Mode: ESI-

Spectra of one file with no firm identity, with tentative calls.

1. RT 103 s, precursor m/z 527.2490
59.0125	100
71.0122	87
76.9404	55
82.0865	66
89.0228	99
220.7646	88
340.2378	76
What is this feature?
Ion formula probably C26H39O11-. This scan alone may not settle the call. Much of the strong signal is not assigned to this ion.

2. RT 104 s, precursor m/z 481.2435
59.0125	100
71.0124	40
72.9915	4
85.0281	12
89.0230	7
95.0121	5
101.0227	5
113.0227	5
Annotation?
Ion C25H37O9-, likely [M-H]- of C25H38O9; structure open.

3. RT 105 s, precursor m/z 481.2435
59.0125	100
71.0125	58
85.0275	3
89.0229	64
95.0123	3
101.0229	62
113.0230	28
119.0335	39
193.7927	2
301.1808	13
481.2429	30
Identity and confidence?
Ion C25H37O9-, likely [M-H]- of C25H38O9; structure open.

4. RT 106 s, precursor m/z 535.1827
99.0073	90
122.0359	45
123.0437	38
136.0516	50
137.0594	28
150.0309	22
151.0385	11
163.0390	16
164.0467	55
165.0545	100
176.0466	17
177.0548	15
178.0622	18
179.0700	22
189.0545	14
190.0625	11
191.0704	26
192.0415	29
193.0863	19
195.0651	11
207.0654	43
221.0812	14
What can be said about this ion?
Ion formula probably C26H31O12-. This scan alone may not settle the call.

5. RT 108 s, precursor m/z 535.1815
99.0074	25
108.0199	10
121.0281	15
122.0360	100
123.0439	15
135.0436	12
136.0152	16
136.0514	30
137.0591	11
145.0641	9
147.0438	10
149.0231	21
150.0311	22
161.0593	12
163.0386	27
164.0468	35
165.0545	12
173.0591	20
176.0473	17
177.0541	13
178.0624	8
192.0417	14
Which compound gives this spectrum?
Ion formula probably C26H31O12-. This scan alone may not settle the call.

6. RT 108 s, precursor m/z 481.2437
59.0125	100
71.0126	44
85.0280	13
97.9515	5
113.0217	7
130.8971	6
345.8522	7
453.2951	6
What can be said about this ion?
Ion C25H37O9-, likely [M-H]- of C25H38O9; structure open.

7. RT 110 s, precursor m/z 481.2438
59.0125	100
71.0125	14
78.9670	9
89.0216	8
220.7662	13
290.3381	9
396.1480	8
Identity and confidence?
Ion C25H37O9-, likely [M-H]- of C25H38O9; structure open.

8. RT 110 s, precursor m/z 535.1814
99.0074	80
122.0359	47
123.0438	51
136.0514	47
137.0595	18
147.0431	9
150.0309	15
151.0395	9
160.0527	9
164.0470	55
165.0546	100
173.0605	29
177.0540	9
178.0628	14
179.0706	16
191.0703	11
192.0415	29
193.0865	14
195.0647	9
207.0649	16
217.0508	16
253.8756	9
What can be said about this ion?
Ion formula probably C26H31O12-. This scan alone may not settle the call.

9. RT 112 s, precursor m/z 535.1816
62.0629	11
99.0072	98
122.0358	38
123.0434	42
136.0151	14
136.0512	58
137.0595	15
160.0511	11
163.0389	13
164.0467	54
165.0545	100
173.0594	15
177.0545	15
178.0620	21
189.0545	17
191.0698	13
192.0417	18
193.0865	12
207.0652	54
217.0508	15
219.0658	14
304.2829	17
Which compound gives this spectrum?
Ion formula probably C26H31O12-. This scan alone may not settle the call.

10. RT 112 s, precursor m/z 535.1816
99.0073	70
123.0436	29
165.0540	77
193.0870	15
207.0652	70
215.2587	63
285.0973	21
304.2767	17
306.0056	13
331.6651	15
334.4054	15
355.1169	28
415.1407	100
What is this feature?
Ion formula probably C26H31O12-. Much of the strong signal is not assigned to this ion.

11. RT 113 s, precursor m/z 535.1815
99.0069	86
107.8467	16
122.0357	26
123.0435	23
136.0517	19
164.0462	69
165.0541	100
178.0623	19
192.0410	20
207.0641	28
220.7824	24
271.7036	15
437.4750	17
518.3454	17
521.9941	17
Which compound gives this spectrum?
Ion formula probably C26H31O12-. This scan alone may not settle the call. Much of the strong signal is not assigned to this ion.

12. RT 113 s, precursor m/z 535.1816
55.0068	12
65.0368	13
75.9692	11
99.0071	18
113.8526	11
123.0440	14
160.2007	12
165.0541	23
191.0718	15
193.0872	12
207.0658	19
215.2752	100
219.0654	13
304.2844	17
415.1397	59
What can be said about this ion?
Ion formula probably C26H31O12-. This scan alone may not settle the call. Much of the strong signal is not assigned to this ion.

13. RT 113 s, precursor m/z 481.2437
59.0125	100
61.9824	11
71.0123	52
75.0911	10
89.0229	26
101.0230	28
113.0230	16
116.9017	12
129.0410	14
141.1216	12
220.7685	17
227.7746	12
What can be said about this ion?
Ion C25H37O9-, likely [M-H]- of C25H38O9; structure open.

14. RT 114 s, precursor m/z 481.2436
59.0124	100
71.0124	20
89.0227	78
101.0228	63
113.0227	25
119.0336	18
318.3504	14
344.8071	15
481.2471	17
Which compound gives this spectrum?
Ion C25H37O9-, likely [M-H]- of C25H38O9; structure open. Much of the strong signal is not assigned to this ion.

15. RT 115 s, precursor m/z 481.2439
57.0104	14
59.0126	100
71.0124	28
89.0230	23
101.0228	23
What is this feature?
Ion formula probably C25H37O9-. This scan alone may not settle the call.

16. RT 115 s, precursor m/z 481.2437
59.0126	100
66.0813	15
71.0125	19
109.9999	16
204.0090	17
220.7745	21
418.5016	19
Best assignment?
Ion formula probably C25H37O9-. This scan alone may not settle the call.

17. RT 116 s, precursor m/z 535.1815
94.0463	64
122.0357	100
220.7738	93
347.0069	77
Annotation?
Ion formula probably C26H31O12-. This scan alone may not settle the call. Much of the strong signal is not assigned to this ion.

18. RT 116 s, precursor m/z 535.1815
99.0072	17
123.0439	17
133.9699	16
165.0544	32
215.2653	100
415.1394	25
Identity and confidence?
Ion formula probably C26H31O12-. This scan alone may not settle the call. Much of the strong signal is not assigned to this ion.

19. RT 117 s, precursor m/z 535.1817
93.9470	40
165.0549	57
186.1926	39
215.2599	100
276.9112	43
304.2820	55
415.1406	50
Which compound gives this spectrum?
Ion formula probably C26H31O12-. This scan alone may not settle the call. Much of the strong signal is not assigned to this ion.

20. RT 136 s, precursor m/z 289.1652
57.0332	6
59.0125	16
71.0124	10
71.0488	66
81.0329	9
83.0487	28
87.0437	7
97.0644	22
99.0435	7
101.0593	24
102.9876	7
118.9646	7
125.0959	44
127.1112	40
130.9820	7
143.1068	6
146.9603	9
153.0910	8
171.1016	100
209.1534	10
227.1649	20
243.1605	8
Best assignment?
Composition C14H25O6-; not identified further. This scan alone may not settle the call.

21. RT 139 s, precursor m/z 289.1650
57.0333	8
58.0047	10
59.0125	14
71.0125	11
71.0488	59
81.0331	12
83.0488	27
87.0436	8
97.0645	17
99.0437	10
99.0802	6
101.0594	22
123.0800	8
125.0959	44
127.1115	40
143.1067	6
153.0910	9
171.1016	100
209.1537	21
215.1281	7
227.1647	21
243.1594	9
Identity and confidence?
Composition C14H25O6-; not identified further. This scan alone may not settle the call.

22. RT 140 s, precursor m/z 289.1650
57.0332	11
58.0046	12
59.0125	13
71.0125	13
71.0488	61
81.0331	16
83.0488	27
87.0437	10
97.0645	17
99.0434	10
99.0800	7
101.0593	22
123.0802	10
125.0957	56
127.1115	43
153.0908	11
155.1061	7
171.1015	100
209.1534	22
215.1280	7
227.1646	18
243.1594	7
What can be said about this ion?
Composition C14H25O6-; not identified further. This scan alone may not settle the call.
